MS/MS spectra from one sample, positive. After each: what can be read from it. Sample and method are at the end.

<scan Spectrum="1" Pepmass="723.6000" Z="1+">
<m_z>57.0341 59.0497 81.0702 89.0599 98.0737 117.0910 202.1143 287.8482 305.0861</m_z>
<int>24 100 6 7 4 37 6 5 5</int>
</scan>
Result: Small ions: 117.0910 C6H13O2+, 89.0599 C4H9O2+, 81.0702 C6H9+, 59.0497 C3H7O+. Formula: undetermined. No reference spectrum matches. Observed at 8.9 min.

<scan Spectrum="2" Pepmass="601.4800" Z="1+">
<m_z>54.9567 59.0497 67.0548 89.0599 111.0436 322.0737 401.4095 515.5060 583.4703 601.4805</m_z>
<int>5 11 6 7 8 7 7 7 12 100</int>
<assignment>"" "C3H7O+" "C5H7+" "" "C6H7O2+" "" "" "" "C36H64NaO4+ loss of H2O" "C36H66NaO5+ (precursor)"</assignment>
</scan>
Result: Tentative composition C36H66NaO5+. This scan alone may not settle the call. (p = 0.71). Observed at 9.0 min.

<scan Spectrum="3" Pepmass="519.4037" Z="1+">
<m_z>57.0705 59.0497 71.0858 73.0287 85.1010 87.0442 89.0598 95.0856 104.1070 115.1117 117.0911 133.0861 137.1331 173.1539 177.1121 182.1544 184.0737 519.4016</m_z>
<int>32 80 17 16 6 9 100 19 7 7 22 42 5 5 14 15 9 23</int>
<assignment>"C4H9+" "C3H7O+" "C5H11+" "C3H5O2+" "C6H13+" "C4H7O2+" "" "C7H11+" "" "C7H15O+" "C6H13O2+" "" "C10H17+" "C10H21O2+" "" "" "" "C32H55O5+ (precursor)"</assignment>
</scan>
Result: Tentative composition C32H55O5+. (p = 0.78). Observed at 8.9 min.

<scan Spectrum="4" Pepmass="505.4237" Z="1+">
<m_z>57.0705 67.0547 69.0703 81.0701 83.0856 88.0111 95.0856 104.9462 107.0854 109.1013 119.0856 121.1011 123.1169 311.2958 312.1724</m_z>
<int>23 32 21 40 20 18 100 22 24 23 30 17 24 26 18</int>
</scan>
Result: Small ions: 123.1169 C9H15+, 121.1011 C9H13+, 119.0856 C9H11+, 109.1013 C8H13+, 107.0854 C8H11+, 95.0856 C7H11+, 83.0856 C6H11+, 81.0701 C6H9+, 69.0703 C5H9+, 67.0547 C5H7+. Candidate ion formulas, none certain: C32H57O4+ 0.41. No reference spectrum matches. Observed at 8.9 min.

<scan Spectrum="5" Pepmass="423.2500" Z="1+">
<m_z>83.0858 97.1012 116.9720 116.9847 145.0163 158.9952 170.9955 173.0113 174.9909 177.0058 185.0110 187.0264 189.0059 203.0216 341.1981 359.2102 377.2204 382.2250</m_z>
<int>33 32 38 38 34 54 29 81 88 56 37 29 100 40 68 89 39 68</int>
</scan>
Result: Small ions: 97.1012 C7H13+, 83.0858 C6H11+. Formula: undetermined. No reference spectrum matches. Observed at 8.9 min.

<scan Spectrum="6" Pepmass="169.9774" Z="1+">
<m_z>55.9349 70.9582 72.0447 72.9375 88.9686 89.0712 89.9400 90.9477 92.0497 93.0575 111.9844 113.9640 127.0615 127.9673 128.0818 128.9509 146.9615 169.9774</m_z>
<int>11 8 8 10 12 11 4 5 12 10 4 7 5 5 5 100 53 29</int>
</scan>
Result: Likely inorganic or metal-containing ion. (p = 0.80). Observed at 8.9 min.

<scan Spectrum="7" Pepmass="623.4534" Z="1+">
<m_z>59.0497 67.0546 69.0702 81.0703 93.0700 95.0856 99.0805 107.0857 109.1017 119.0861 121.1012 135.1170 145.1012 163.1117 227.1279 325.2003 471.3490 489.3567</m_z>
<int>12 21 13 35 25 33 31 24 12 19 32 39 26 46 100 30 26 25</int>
<assignment>"C3H7O+" "C5H7+" "C5H9+" "C6H9+" "C7H9+" "C7H11+" "C6H11O+" "C8H11+" "C8H13+" "C9H11+" "C9H13+" "C10H15+" "C11H13+" "C11H15O+" "C12H19O4+" "C18H29O5+" "" "C30H49O5+"</assignment>
</scan>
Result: Tentative composition C36H63O8+. (p = 0.65). Observed at 8.9 min.

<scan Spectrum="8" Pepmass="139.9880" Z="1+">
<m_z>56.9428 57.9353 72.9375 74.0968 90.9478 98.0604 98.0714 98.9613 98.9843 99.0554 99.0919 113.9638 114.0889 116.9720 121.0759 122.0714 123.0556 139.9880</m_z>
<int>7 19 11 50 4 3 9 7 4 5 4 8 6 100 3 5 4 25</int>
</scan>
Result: Formula: undetermined. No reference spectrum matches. Observed at 8.9 min.

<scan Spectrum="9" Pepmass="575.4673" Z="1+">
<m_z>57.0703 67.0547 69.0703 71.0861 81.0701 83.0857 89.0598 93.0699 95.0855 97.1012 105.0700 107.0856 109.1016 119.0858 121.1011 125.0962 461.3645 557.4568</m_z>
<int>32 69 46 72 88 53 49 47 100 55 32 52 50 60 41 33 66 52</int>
<assignment>"C4H9+" "C5H7+" "C5H9+" "C5H11+" "C6H9+" "C6H11+" "" "C7H9+" "C7H11+" "C7H13+" "C8H9+" "C8H11+" "C8H13+" "C9H11+" "C9H13+" "C8H13O+" "" "C36H61O4+ loss of H2O"</assignment>
</scan>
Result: Tentative composition C36H63O5+. Observed at 8.9 min.

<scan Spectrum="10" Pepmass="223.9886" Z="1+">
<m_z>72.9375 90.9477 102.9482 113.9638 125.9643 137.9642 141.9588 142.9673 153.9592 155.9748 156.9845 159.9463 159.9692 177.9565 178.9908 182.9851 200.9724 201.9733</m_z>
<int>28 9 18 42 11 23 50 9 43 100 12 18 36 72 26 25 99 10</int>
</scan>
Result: Likely inorganic or metal-containing ion. (p = 0.80). Observed at 9.0 min.

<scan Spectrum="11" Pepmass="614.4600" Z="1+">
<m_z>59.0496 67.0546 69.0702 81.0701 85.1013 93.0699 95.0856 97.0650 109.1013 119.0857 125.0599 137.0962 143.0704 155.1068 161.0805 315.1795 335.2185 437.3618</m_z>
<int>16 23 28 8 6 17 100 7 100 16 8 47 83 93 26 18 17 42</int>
<assignment>"C3H7O+" "C5H7+" "C5H9+" "C6H9+" "C6H13+" "C7H9+" "C7H11+" "C6H9O+" "C8H13+" "C9H11+" "C7H9O2+" "C9H13O+" "C7H11O3+" "C9H15O2+" "C7H13O4+" "C16H27O6+" "" "C27H49O4+"</assignment>
</scan>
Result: Likely formula C34H60O8 ([M+NH4]+, ion C34H64NO8+). (p = 0.77). Observed at 8.9 min.

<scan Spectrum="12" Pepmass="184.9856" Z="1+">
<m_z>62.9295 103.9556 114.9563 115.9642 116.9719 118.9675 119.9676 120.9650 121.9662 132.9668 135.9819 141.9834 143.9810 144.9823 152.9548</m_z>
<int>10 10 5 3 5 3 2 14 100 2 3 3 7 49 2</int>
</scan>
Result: Likely inorganic or metal-containing ion. (p = 0.80). Observed at 9.0 min.

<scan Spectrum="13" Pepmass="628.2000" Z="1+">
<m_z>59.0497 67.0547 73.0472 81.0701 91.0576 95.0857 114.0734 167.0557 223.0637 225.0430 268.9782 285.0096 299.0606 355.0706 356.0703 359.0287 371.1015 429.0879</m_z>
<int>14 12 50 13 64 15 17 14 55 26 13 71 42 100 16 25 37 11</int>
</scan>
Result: Likely siloxane background ion. (p = 0.95). Observed at 8.9 min.

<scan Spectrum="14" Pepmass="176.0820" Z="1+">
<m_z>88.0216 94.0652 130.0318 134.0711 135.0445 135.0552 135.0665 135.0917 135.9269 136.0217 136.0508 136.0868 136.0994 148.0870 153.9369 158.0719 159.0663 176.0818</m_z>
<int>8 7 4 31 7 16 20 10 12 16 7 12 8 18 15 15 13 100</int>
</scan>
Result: Ion formula C9H10N3O+; adduct and structure open. Observed at 9.0 min.

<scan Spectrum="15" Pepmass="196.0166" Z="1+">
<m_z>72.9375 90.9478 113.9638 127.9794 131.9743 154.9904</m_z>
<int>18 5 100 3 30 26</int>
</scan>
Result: Likely inorganic or metal-containing ion. (p = 0.80). Observed at 8.9 min.

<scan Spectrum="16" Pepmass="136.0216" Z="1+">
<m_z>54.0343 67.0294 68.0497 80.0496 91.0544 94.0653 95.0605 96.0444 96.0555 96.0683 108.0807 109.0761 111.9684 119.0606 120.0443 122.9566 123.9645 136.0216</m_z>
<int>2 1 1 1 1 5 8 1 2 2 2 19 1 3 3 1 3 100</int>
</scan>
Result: Tentative composition C7H6NS+. The call may need more than this one scan. Observed at 9.0 min.

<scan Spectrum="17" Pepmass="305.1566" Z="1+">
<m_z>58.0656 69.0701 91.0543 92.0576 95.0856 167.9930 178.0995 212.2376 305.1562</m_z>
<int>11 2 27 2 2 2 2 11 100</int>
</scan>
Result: Small ions: 95.0856 C7H11+, 91.0543 C7H7+, 69.0701 C5H9+, 58.0656 C3H8N+. Formula: undetermined. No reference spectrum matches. Observed at 8.8 min.

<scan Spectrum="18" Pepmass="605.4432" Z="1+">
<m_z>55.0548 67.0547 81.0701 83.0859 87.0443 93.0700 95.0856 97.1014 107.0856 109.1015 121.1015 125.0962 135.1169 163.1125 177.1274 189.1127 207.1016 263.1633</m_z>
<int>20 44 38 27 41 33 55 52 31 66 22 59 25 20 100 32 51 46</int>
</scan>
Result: Small ions: 135.1169 C10H15+, 125.0962 C8H13O+, 121.1015 C9H13+, 109.1015 C8H13+, 107.0856 C8H11+, 97.1014 C7H13+, 95.0856 C7H11+, 93.0700 C7H9+, 87.0443 C4H7O2+, 83.0859 C6H11+, 81.0701 C6H9+, 67.0547 C5H7+, 55.0548 C4H7+. Candidate ion formulas, none certain: C35H62N2O4P+ 0.12. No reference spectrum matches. Observed at 8.9 min.

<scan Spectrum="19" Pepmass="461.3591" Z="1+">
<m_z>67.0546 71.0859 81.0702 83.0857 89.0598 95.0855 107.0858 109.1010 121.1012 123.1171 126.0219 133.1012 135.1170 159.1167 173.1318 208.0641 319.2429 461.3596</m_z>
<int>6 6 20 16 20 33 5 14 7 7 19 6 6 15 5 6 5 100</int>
<assignment>"C5H7+" "C5H11+" "C6H9+" "C6H11+" "" "C7H11+" "C8H11+" "C8H13+" "C9H13+" "C9H15+" "" "C10H13+" "C10H15+" "C12H15+" "C13H17+" "" "" "C27H50NaO4+ (precursor)"</assignment>
</scan>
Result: Tentative composition C27H50NaO4+. (p = 0.50). Observed at 9.0 min.

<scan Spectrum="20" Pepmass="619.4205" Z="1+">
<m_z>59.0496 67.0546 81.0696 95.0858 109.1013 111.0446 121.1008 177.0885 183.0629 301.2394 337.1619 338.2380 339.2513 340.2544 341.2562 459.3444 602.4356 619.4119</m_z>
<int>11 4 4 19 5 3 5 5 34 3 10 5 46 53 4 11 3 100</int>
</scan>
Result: Small ions: 121.1008 C9H13+, 111.0446 C6H7O2+, 109.1013 C8H13+, 95.0858 C7H11+, 81.0696 C6H9+, 67.0546 C5H7+, 59.0496 C3H7O+. Formula: undetermined. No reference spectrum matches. Observed at 8.9 min.

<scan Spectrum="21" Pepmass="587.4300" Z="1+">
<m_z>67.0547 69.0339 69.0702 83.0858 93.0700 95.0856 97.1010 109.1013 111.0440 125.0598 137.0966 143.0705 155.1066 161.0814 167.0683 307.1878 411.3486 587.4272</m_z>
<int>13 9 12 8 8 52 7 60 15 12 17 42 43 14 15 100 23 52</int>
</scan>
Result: Small ions: 161.0814 C7H13O4+, 155.1066 C9H15O2+, 143.0705 C7H11O3+, 137.0966 C9H13O+, 125.0598 C7H9O2+, 111.0440 C6H7O2+, 109.1013 C8H13+, 97.1010 C7H13+, 95.0856 C7H11+, 93.0700 C7H9+, 83.0858 C6H11+, 69.0702 C5H9+, 69.0339 C4H5O+, 67.0547 C5H7+. Formula: undetermined. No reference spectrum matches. Observed at 8.9 min.

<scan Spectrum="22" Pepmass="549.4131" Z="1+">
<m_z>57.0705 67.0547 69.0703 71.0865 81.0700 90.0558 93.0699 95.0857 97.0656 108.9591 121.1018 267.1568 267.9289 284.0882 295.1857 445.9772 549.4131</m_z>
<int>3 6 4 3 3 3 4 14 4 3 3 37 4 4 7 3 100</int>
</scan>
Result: Small ions: 95.0857 C7H11+, 93.0699 C7H9+, 81.0700 C6H9+, 69.0703 C5H9+, 67.0547 C5H7+. Formula: undetermined. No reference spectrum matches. Observed at 8.8 min.

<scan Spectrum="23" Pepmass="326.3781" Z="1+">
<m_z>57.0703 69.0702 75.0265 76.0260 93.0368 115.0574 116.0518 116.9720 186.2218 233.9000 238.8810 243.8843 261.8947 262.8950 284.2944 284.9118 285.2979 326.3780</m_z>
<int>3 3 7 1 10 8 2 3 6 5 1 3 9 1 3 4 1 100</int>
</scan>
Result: Tentative composition C22H48N+. This scan alone may not settle the call. Observed at 9.0 min.

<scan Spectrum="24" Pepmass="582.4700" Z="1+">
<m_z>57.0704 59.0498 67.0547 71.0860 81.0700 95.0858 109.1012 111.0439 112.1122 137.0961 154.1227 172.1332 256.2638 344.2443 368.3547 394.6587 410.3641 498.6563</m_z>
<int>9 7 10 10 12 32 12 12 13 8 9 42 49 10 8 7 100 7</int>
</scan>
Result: Small ions: 172.1332 C9H18NO2+, 154.1227 C9H16NO+, 137.0961 C9H13O+, 112.1122 C7H14N+, 111.0439 C6H7O2+, 109.1012 C8H13+, 95.0858 C7H11+, 81.0700 C6H9+, 71.0860 C5H11+, 67.0547 C5H7+, 57.0704 C4H9+. Formula: undetermined. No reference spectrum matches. Observed at 8.9 min.

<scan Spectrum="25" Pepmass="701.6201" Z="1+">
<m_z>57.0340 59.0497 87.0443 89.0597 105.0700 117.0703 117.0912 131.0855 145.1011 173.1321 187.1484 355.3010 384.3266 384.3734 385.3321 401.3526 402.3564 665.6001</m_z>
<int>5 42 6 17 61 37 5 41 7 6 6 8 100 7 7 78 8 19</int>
<assignment>"C3H5O+" "C3H7O+" "C4H7O2+" "" "C8H9+" "C9H9+" "C6H13O2+" "C10H11+" "C11H13+" "C13H17+" "C14H19+" "" "C26H42NO+" "" "" "C26H45N2O+" "" "C44H77N2O2+ loss of 2 H2O"</assignment>
</scan>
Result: Tentative composition C44H81N2O4+. (p = 0.64). Observed at 8.9 min.
Candidates for C44H80N2O4 [M+H]+, with the chance of each: 0.32 CCCCCCC(O)CCCCCCCCCCC(=O)NCc1cccc(CNC(=O)CCCCCCCCCCC(O)CCCCCC)c1; 0.08 CCCCCCC(O)CCCCCCCCCCC(=O)NCc1ccc(CNC(=O)CCCCCCCCCCC(O)CCCCCC)cc1; 0.03 CCC(O)CCCCCCCCCCCCCCC(=O)NCc1cccc(CNC(=O)CCCCCCCCCCCCCCC(O)CC)c1; 0.03 CCCC(O)CCCCCCCCCCCCCC(=O)NCc1cccc(CNC(=O)CCCCCCCCCCCCCC(O)CCC)c1; 0.54 other

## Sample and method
Source: Mus musculus
Mass spectrometer: Q Exactive
Method: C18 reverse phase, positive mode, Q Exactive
Strain: C57BL/6N
Treatment: control (no sleep deprivation)
Material: serum
Health: healthy
Extract: methanol-water (4:1)
Study: ONR Primary - plasma
